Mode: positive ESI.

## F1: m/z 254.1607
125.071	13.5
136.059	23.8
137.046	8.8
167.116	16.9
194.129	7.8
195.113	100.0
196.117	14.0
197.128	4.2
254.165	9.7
Tentatively Verpacamide A, NC(N)=NCCCC1NC(=O)C2CCCN2C1=O or a related isomer (C11H19N5O2, [M+H]+). Likely class: Carboxylic acids and derivatives. Confidence 0.64. Eluted at 0.5 min.
Candidates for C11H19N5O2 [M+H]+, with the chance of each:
Verpacamide A, NC(N)=NCCCC1NC(=O)C2CCCN2C1=O: 64%
other: 36%

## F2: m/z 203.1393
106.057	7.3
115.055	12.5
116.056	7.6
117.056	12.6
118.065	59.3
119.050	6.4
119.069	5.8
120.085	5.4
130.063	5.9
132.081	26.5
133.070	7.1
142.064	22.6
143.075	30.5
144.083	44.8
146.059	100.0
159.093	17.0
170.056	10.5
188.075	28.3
The ion is C9H19N2O3+. Some main peaks are unassigned, so the spectrum may be mixed. Eluted at 0.8 min.

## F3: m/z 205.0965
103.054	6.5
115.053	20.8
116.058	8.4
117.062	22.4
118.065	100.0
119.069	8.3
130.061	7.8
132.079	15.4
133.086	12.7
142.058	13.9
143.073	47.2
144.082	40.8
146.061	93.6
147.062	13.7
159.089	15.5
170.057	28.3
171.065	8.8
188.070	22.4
Neutral losses: NH3 to 188.070. The ion is C11H13N2O2+. A better scan would help confirm this. Confidence 0.90. Eluted at 0.8 min.
Candidates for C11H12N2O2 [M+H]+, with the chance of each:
Tryptophan, NC(Cc1c[nH]c2ccccc12)C(=O)O: 19%
other: 81%

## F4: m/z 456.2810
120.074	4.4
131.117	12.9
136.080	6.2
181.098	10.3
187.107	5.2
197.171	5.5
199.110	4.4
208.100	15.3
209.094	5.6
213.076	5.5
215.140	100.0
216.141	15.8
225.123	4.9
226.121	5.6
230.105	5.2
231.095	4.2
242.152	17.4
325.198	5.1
Best ion formula, uncertain: C21H38N5O6+. This spectrum alone may not be enough to confirm it. Confidence 0.55. Eluted at 2.5 min.
Candidates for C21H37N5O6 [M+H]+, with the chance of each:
Gln-Leu-Val-Pro, CC(C)CC(NC(=O)C(N)CCC(N)=O)C(=O)NC(C(=O)N1CCCC1C(=O)O)C(C)C: 14%
other: 86%

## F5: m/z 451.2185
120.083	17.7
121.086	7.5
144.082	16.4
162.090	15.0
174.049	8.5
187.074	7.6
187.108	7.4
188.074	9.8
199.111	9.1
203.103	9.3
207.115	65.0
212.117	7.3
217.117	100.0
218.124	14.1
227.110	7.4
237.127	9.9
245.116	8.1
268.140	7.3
Ion C21H31N4O7+, likely [M+H]+ of C21H30N4O7; structure open. Likely class: Polypeptides. A better scan would help confirm this. Confidence 0.92. Eluted at 2.5 min.
Candidates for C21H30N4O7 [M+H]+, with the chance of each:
CC(O)C(NC(=O)C1CCCN1C(=O)C(Cc1ccccc1)NC(=O)C(N)CO)C(=O)O (in silico): 19%
other: 81%

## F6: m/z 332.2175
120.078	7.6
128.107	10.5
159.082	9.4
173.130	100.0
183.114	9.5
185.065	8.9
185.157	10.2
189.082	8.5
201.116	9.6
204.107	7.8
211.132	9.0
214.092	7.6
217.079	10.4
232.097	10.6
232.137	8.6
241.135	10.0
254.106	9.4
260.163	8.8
Best ion formula, uncertain: C15H30N3O5+. A better scan would help confirm this. Confidence 0.78. Eluted at 2.9 min.
Candidates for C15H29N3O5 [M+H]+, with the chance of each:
Thr-Val-Ile, CCC(C)C(NC(=O)C(NC(=O)C(N)C(C)O)C(C)C)C(=O)O: 17%
Thr-Val-Leu, CC(C)CC(NC(=O)C(NC(=O)C(N)C(C)O)C(C)C)C(=O)O: 8%
Ser-Ile-Ile, CCC(C)C(NC(=O)C(NC(=O)C(N)CO)C(C)CC)C(=O)O: 4%
other: 71%

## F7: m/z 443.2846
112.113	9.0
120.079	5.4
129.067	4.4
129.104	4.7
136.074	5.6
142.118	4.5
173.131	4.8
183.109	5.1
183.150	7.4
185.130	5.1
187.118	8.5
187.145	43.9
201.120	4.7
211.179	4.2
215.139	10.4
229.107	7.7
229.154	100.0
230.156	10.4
Best ion formula, uncertain: C21H39N4O6+. Confidence 0.53. Eluted at 3.2 min.

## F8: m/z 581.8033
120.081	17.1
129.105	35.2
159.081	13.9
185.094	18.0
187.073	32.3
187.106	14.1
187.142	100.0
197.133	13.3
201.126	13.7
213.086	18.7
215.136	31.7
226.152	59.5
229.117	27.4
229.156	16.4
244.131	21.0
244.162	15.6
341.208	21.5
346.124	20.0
Fragments with one fitting formula: 120.081 C8H10N+. No confident formula. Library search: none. Eluted at 3.4 min.

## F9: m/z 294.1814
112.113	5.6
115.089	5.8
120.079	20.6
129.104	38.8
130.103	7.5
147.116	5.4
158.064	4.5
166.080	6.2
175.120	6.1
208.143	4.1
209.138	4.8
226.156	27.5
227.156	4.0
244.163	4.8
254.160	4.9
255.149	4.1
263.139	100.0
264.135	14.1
Neutral losses: CH5N to 263.139. Fragments with one fitting formula: 112.113 C7H14N+. No confident formula. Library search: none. Eluted at 3.4 min.

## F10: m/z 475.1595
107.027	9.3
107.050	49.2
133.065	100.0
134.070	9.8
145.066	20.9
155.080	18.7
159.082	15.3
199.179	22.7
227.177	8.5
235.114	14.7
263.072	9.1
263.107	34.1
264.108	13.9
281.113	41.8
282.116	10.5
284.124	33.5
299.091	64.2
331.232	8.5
Ion C24H27O10+, likely [M+H]+ of C24H26O10; structure open. Confidence 0.74. Eluted at 3.7 min.
Candidates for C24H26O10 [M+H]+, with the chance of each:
Enterolactone 3''-glucuronide, O=C1OCC(Cc2cccc(OC3OC(C(=O)O)C(O)C(O)C3O)c2)C1Cc1cccc(O)c1: 8%
Enterolactone 3'-glucuronide, O=C1OCC(Cc2cccc(O)c2)C1Cc1cccc(OC2OC(C(=O)O)C(O)C(O)C2O)c1: 6%
other: 86%

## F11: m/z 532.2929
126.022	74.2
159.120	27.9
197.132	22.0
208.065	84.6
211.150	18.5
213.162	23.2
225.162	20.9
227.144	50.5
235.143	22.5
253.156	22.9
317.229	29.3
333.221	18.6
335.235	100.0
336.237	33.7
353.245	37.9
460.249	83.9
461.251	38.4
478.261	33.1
Neutral losses: 3 H2O to 478.261. Tentatively CC(CCC(=O)NCCS(=O)(=O)O)C1CCC2C3C(O)CC4C(O)C(O)CCC4(C)C3CC(O)C12C or a related isomer (C26H45NO8S, [M+H]+). Likely class: Steroids and steroid derivatives. Confidence 0.50. Eluted at 3.9 min.

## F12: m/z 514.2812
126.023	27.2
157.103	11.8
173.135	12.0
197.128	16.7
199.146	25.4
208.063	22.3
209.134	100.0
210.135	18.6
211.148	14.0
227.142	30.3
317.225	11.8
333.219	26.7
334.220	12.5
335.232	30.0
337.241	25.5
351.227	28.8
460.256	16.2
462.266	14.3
Best ion formula, uncertain: C26H44NO7S+. Confidence 0.54. Eluted at 3.9 min.

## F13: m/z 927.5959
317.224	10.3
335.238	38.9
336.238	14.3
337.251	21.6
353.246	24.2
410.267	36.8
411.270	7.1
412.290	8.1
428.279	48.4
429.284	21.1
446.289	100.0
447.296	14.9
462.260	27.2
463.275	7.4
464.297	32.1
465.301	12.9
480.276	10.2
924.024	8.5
Best ion formula, uncertain: C52H83N2O12+. Confidence 0.86. Eluted at 4.3 min.

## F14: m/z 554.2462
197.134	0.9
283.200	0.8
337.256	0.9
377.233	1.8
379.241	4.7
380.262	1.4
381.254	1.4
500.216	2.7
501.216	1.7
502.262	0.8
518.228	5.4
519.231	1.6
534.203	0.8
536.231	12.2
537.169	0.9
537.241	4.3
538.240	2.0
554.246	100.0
Neutral losses: 2 H2O to 518.228, 3 H2O to 500.216. Best ion formula, uncertain: C29H36N3O8+. A better scan would help confirm this. Eluted at 4.3 min.

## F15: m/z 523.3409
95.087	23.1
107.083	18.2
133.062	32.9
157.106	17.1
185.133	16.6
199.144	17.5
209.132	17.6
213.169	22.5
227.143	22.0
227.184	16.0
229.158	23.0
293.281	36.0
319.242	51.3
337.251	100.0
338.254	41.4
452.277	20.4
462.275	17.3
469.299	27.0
Likely CC(CCC(=O)NCC(=O)NCC(=O)O)C1CCC2C3C(O)CC4CC(O)CCC4(C)C3CC(O)C12C or a close isomer (C28H46N2O7, [M+H]+). Likely class: Steroids and steroid derivatives. A better scan would help confirm this. Confidence 0.74. Eluted at 4.3 min.
Candidates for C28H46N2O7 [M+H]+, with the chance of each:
CC(CCC(=O)NCC(=O)NCC(=O)O)C1CCC2C3C(O)CC4CC(O)CCC4(C)C3CC(O)C12C: 37%
other: 63%

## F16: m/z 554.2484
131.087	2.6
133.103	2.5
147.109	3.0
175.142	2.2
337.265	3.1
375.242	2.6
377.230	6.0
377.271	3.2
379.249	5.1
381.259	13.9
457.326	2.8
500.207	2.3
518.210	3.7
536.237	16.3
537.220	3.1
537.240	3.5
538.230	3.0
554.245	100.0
Neutral losses: NH3 to 537.220, H2O to 536.237. Best ion formula, uncertain: C29H36N3O8+. A better scan would help confirm this. Confidence 0.74. Eluted at 4.4 min.

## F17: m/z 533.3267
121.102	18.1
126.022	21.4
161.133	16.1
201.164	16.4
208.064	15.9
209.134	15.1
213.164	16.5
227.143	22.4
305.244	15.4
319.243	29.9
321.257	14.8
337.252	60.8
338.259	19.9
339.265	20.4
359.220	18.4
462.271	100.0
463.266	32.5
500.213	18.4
Likely Taurocholic acid, CC(CCC(=O)NCCS(=O)(=O)O)C1CCC2C3C(O)CC4CC(O)CCC4(C)C3CC(O)C12C or a close isomer (C26H45NO7S, [M+NH4]+). Likely class: Steroids and steroid derivatives. Confidence 0.80. Eluted at 4.4 min.
Candidates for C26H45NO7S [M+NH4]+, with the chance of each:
Taurocholic acid, CC(CCC(=O)NCCS(=O)(=O)O)C1CCC2C3C(O)CC4CC(O)CCC4(C)C3CC(O)C12C: 13%
taurohyocholic acid, CC(CCC(=O)NCCS(=O)(=O)O)C1CCC2C3C(O)C(O)C4CC(O)CCC4(C)C3CCC12C: 6%
CC(CCC(=O)NCCS(=O)(=O)O)C1CCC2C3CC(O)C4CC(O)CCC4(C)C3CC(O)C12C: 4%
CC(CCC(=O)NCCS(=O)(=O)O)C1CCC2C3(O)CCC4CC(O)CCC4(C)C3CC(O)C12C: 4%
other: 73%

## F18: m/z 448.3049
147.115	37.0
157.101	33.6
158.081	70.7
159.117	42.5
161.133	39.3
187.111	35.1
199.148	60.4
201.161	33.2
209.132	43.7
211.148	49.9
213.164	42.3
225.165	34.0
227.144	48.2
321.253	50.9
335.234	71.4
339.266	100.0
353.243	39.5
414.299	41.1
Tentatively glycocholic acid, CC(CCC(=O)NCC(=O)O)C1CCC2C3C(O)CC4CC(O)CCC4(C)C3CC(O)C12C or a related isomer (C26H43NO6, [M+H-H2O]+). Likely class: Steroids and steroid derivatives. Confidence 0.62. Eluted at 4.4 min.

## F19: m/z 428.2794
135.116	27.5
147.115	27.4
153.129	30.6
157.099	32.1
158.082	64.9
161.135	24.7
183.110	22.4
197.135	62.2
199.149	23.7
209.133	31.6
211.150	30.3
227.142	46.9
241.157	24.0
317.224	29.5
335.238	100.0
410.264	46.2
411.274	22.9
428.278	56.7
Ion C26H38NO4+, likely [M+H-2H2O]+ of C26H41NO6; structure open. Likely class: Steroids and steroid derivatives. Confidence 0.80. Eluted at 4.4 min.

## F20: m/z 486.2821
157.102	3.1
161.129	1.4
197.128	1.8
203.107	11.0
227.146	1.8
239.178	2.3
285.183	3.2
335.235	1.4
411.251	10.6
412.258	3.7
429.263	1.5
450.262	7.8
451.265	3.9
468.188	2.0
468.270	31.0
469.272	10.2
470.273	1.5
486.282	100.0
Neutral losses: H2O to 468.270, 2 H2O to 450.262, C2H5NO2 to 411.251. Ion C26H41NNaO6+, likely [M+Na]+ of C26H41NO6; structure open. Likely class: Steroids and steroid derivatives. A better scan would help confirm this. Confidence 0.83. Eluted at 4.5 min.

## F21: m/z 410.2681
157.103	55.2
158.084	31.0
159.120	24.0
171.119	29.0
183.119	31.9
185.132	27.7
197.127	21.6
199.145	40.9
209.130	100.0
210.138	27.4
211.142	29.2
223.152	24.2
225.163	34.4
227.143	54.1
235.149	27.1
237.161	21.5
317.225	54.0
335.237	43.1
Neutral losses: C2H5NO2 to 335.237. Best ion formula, uncertain: C26H36NO3+. May be an in-source fragment. Eluted at 4.5 min.

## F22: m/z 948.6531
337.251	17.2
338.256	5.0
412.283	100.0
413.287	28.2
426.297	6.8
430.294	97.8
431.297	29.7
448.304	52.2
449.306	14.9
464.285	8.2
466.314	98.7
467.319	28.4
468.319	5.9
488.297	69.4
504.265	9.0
Best ion formula, uncertain: C52H90N3O12+. Another ion of the same compound would help confirm this. Confidence 0.66. Eluted at 4.7 min.

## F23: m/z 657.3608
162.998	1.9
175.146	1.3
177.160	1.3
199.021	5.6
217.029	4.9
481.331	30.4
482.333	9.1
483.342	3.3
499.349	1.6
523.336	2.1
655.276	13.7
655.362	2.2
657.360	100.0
Neutral losses: C6H8O6 to 481.331. Best ion formula, uncertain: C35H54NaO10+. Confidence 0.54. Eluted at 4.9 min.

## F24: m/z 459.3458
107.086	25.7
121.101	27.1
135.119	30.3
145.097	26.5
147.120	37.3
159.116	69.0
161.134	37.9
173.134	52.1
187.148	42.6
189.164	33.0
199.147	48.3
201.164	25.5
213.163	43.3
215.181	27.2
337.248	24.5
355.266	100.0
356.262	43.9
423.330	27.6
Best ion formula, uncertain: C29H47O4+. A better scan would help confirm this. Confidence 0.78. Eluted at 4.9 min.

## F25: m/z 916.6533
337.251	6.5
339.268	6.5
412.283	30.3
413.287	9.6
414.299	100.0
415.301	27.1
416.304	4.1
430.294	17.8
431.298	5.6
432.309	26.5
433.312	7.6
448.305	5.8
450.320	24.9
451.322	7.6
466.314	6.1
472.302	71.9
Best ion formula, uncertain: C52H90N3O10+. Another ion of the same compound would help confirm this. Confidence 0.71. Eluted at 5.1 min.

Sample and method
Source given for the study: animalia
Mass spectrometer: maXis
Preparation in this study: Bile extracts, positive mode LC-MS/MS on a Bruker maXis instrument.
Material: bile
Method: positive mode LC-MS/MS, maXis
Dataset: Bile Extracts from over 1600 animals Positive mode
Keywords: Bile Acids, Animals, Bile Salts
